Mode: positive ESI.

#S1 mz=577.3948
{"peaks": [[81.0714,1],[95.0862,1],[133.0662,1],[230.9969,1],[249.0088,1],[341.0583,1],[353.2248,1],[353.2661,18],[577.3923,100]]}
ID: Likely formula C28H58O10 ([M+Na]+, ion C28H58NaO10+). Another ion of the same compound would help confirm this. Estimated probability 0.72. Eluted at 314 s.
Peak formulas, by exact mass: 577.3923: precursor | 353.2661: C19H38NaO4+ | 95.0862: C7H11+

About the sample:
Organism or sample type: Zea mays
MS platform: Q-Exactive
Study design: Untargeted LC-MS/MS metabolomics of maize plants, with healthy and infected groups and a set of tissue-type samples. The design appears to compare healthy with infected plants.
Method: Q-Exactive LC-MS/MS
Health: infected
Title: 3D-Maize I
Keywords: Maize, Metabolomics, LC-MS/MS
